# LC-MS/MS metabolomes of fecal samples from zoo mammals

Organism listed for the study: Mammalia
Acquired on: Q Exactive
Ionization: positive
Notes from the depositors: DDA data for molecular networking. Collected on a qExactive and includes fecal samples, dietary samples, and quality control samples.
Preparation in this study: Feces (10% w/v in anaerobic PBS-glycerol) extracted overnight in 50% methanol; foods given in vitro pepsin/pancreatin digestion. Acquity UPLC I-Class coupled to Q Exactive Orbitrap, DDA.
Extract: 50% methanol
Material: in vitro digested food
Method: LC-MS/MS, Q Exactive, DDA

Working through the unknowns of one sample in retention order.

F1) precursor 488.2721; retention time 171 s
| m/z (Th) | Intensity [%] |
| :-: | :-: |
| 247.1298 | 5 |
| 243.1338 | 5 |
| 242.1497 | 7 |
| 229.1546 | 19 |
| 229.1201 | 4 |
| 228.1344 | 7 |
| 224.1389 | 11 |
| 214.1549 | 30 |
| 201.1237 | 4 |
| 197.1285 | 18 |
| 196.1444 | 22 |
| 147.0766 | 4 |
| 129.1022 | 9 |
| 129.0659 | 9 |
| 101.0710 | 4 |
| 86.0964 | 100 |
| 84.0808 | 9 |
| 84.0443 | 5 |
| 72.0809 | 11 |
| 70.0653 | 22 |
Ion formula probably C21H38N5O8+. This scan alone may not settle the call. (p = 0.70).
Peaks:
  243.1338: C11H19N2O4+
  242.1497: C11H20N3O3+
  229.1546: C11H21N2O3+
  228.1344: C10H18N3O3+
  224.1389: C11H18N3O2+
  214.1549: C10H20N3O2+
  201.1237: C9H17N2O3+
  197.1285: C10H17N2O2+
  196.1444: C10H18N3O+
  147.0766: C5H11N2O3+
  129.1022: C6H13N2O+
  129.0659: C5H9N2O2+
  101.0710: C4H9N2O+
  86.0964: C5H12N+
  84.0808: C5H10N+
  84.0443: C4H6NO+
  72.0809: C4H10N+
  70.0653: C4H8N+

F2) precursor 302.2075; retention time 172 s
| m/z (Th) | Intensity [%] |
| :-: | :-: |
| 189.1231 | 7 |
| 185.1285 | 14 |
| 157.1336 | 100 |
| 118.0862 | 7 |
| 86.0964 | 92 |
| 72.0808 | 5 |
[M+H]+ of C14H27N3O4; a weak lead is Ala-Ile-Val, CCC(C)C(NC(=O)C(C)N)C(=O)NC(C(=O)O)C(C)C or something close to it. (p = 0.59).
Ranked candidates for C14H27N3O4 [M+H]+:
  59% Ala-Ile-Val, CCC(C)C(NC(=O)C(C)N)C(=O)NC(C(=O)O)C(C)C
  6% Ala-Leu-Val, CC(C)CC(NC(=O)C(C)N)C(=O)NC(C(=O)O)C(C)C
  35% none of these
Peaks:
  189.1231: C8H17N2O3+ (loss of C6H11NO)
  185.1285: C9H17N2O2+ (loss of C5H11NO2)
  157.1336: C8H17N2O+ (loss of C6H11NO3)
  118.0862: C5H12NO2+ (loss of C9H16N2O2)
  86.0964: C5H12N+
  72.0808: C4H10N+

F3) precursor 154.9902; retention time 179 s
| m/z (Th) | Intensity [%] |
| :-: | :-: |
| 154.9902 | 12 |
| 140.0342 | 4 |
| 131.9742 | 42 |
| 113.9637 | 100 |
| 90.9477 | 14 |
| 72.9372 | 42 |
Likely inorganic or metal-containing ion. (p = 0.80)

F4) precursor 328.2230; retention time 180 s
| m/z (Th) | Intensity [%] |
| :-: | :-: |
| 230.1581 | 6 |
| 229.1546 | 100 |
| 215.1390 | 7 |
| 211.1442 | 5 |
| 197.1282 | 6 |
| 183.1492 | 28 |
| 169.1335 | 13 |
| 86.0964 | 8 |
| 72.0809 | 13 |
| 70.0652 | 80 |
[M+H]+ of C16H29N3O4; a weak lead is Diprotin B, CC(C)CC(NC(=O)C1CCCN1C(=O)C(N)C(C)C)C(=O)O or something close to it. Likely class: Carboxylic acids and derivatives. (p = 0.52).
Ranked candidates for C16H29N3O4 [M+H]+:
  30% Diprotin B, CC(C)CC(NC(=O)C1CCCN1C(=O)C(N)C(C)C)C(=O)O
  11% CCC(C)C(NC(=O)C1CCCN1C(=O)C(N)C(C)C)C(=O)O
  59% none of these
Peaks:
  229.1546: C11H21N2O3+ (loss of C5H9NO)
  215.1390: C10H19N2O3+ (loss of C6H11NO)
  211.1442: C11H19N2O2+ (loss of C5H11NO2)
  197.1282: C10H17N2O2+ (loss of C6H13NO2)
  183.1492: C10H19N2O+ (loss of C6H11NO3)
  169.1335: C9H17N2O+ (loss of C7H13NO3)
  86.0964: C5H12N+
  72.0809: C4H10N+
  70.0652: C4H8N+

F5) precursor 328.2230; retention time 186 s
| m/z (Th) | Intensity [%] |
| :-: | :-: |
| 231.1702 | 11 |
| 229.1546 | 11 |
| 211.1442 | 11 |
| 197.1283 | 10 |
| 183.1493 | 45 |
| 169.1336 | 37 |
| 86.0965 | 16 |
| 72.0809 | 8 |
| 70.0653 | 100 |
[M+H]+ of C16H29N3O4; a weak lead is Diprotin B, CC(C)CC(NC(=O)C1CCCN1C(=O)C(N)C(C)C)C(=O)O or something close to it. Likely class: Carboxylic acids and derivatives. (p = 0.52).
Ranked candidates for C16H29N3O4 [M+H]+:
  30% Diprotin B, CC(C)CC(NC(=O)C1CCCN1C(=O)C(N)C(C)C)C(=O)O
  11% CCC(C)C(NC(=O)C1CCCN1C(=O)C(N)C(C)C)C(=O)O
  59% none of these
Peaks:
  231.1702: C11H23N2O3+ (loss of C5H7NO)
  229.1546: C11H21N2O3+ (loss of C5H9NO)
  211.1442: C11H19N2O2+ (loss of C5H11NO2)
  197.1283: C10H17N2O2+ (loss of C6H13NO2)
  183.1493: C10H19N2O+ (loss of C6H11NO3)
  169.1336: C9H17N2O+ (loss of C7H13NO3)
  86.0965: C5H12N+
  72.0809: C4H10N+
  70.0653: C4H8N+

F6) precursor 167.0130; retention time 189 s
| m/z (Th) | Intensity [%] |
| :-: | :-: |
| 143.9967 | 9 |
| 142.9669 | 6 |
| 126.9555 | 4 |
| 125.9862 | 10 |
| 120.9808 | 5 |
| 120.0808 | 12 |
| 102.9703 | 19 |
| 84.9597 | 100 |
Likely inorganic or metal-containing ion. (p = 0.80)

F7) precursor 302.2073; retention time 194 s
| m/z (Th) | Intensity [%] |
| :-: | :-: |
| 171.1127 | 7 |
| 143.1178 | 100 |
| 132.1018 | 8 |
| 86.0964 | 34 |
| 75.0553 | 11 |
[M+H]+ of C14H27N3O4; a weak lead is Gly-Leu-Ile, CCC(C)C(NC(=O)C(CC(C)C)NC(=O)CN)C(=O)O or something close to it. (p = 0.50).
Ranked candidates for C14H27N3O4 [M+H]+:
  17% Gly-Ile-Ile, CCC(C)C(NC(=O)C(NC(=O)CN)C(C)CC)C(=O)O
  5% Gly-Leu-Ile, CCC(C)C(NC(=O)C(CC(C)C)NC(=O)CN)C(=O)O
  4% Gly-Ile-Leu, CCC(C)C(NC(=O)CN)C(=O)NC(CC(C)C)C(=O)O
  74% none of these
Peaks:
  171.1127: C8H15N2O2+ (loss of C6H13NO2)
  143.1178: C7H15N2O+ (loss of C7H13NO3)
  132.1018: C6H14NO2+ (loss of C8H14N2O2)
  86.0964: C5H12N+
  75.0553: C2H7N2O+

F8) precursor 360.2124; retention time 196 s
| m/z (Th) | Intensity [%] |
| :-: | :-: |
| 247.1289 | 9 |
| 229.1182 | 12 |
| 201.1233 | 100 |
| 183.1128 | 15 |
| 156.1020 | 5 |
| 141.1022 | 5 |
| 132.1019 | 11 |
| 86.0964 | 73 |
[M+H]+ of C16H29N3O6; a weak lead is Asp-Leu-Ile, CCC(C)C(NC(=O)C(CC(C)C)NC(=O)C(N)CC(=O)O)C(=O)O or something close to it. Likely class: Polypeptides. (p = 0.51).
Ranked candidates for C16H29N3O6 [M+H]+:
  11% Asp-Ile-Ile, CCC(C)C(NC(=O)C(NC(=O)C(N)CC(=O)O)C(C)CC)C(=O)O
  8% Asp-Leu-Ile, CCC(C)C(NC(=O)C(CC(C)C)NC(=O)C(N)CC(=O)O)C(=O)O
  7% Asp-Leu-Leu, CC(C)CC(NC(=O)C(CC(C)C)NC(=O)C(N)CC(=O)O)C(=O)O
  7% Asp-Ile-Leu, CCC(C)C(NC(=O)C(N)CC(=O)O)C(=O)NC(CC(C)C)C(=O)O
  67% none of these
Peaks:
  247.1289: C10H19N2O5+ (loss of C6H11NO)
  229.1182: C10H17N2O4+ (loss of C6H13NO2)
  201.1233: C9H17N2O3+ (loss of C7H13NO3)
  183.1128: C9H15N2O2+ (loss of C7H15NO4)
  156.1020: C8H14NO2+
  141.1022: C7H13N2O+
  132.1019: C6H14NO2+
  86.0964: C5H12N+

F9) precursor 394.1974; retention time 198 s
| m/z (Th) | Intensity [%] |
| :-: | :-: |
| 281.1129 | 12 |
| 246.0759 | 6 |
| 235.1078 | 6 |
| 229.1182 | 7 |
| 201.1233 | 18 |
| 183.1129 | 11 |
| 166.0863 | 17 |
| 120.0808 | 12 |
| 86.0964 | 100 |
C19H28N3O6+; most likely C19H27N3O6 as [M+H]+. No structure assigned. (p = 1.00).
Ranked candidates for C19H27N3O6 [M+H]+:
  30% Ile-Asp-Phe, CCC(C)C(N)C(=O)NC(CC(=O)O)C(=O)NC(Cc1ccccc1)C(=O)O
  12% Leu-Asp-Phe, CC(C)CC(N)C(=O)NC(CC(=O)O)C(=O)NC(Cc1ccccc1)C(=O)O
  58% none of these
Peaks:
  281.1129: C13H17N2O5+ (loss of C6H11NO)
  246.0759: C13H12NO4+ (loss of C6H16N2O2)
  235.1078: C12H15N2O3+ (loss of C7H13NO3)
  229.1182: C10H17N2O4+ (loss of C9H11NO2)
  201.1233: C9H17N2O3+ (loss of C10H11NO3)
  183.1129: C9H15N2O2+
  166.0863: C9H12NO2+
  120.0808: C8H10N+
  86.0964: C5H12N+

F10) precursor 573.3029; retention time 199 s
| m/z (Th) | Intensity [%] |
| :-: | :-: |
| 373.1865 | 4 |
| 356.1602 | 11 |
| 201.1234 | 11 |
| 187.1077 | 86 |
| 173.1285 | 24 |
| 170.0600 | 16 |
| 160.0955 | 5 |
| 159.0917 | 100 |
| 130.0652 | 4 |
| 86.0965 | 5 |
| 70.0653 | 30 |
Ion formula probably C28H41N6O7+. (p = 0.78).
Ranked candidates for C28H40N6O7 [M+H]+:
  8% CC(NC(=O)C1CCCN1C(=O)C(NC(=O)C(Cc1c[nH]c2ccccc12)NC(=O)C(N)C(C)O)C(C)C)C(=O)O (in silico)
  3% CC(C)CC(NC(=O)C(CO)NC(=O)C(N)Cc1c[nH]c2ccccc12)C(=O)NC(C)C(=O)N1CCCC1C(=O)O (in silico)
  89% none of these
Peaks:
  373.1865: C19H25N4O4+
  356.1602: C19H22N3O4+
  201.1234: C9H17N2O3+
  187.1077: C8H15N2O3+
  173.1285: C8H17N2O2+
  170.0600: C11H8NO+
  159.0917: C10H11N2+
  130.0652: C9H8N+
  86.0965: C5H12N+
  70.0653: C4H8N+

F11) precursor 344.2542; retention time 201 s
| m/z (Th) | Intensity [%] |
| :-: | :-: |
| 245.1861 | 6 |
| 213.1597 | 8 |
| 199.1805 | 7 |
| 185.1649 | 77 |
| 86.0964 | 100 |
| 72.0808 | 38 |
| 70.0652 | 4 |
[M+H]+ of C17H33N3O4; a weak lead is Val-Leu-Ile, CCC(C)C(NC(=O)C(CC(C)C)NC(=O)C(N)C(C)C)C(=O)O or something close to it. Likely class: Polypeptides. (p = 0.52).
Ranked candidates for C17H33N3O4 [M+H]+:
  6% Val-Ile-Ile, CCC(C)C(NC(=O)C(NC(=O)C(N)C(C)C)C(C)CC)C(=O)O
  4% Val-Ile-Leu, CCC(C)C(NC(=O)C(N)C(C)C)C(=O)NC(CC(C)C)C(=O)O
  3% Val-Leu-Ile, CCC(C)C(NC(=O)C(CC(C)C)NC(=O)C(N)C(C)C)C(=O)O
  87% none of these
Peaks:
  245.1861: C12H25N2O3+ (loss of C5H9NO)
  213.1597: C11H21N2O2+ (loss of C6H13NO2)
  199.1805: C11H23N2O+ (loss of C6H11NO3)
  185.1649: C10H21N2O+ (loss of C7H13NO3)
  86.0964: C5H12N+
  72.0808: C4H10N+
  70.0652: C4H8N+

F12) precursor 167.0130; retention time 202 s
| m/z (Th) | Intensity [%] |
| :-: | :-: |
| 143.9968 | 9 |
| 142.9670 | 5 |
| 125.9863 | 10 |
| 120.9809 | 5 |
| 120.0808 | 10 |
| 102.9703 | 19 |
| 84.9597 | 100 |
Likely inorganic or metal-containing ion. (p = 0.80)

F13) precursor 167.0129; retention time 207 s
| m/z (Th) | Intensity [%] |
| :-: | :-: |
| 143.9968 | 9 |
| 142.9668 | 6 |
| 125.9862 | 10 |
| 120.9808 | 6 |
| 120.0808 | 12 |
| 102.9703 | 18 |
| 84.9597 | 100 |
Likely inorganic or metal-containing ion. (p = 0.80)

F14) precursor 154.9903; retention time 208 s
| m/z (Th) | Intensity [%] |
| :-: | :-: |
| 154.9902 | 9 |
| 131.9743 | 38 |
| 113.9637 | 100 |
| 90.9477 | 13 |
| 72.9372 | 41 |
Likely inorganic or metal-containing ion. (p = 0.80)

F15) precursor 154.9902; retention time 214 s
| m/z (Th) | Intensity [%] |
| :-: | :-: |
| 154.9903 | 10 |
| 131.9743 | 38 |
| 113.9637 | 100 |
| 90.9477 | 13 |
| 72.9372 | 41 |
Likely inorganic or metal-containing ion. (p = 0.80)

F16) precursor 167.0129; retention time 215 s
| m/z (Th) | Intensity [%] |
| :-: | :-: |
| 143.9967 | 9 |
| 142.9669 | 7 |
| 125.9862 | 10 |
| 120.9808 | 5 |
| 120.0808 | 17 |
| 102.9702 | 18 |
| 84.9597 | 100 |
Likely calcium adduct ion: CaC5H7N2O2+. (p = 0.86)
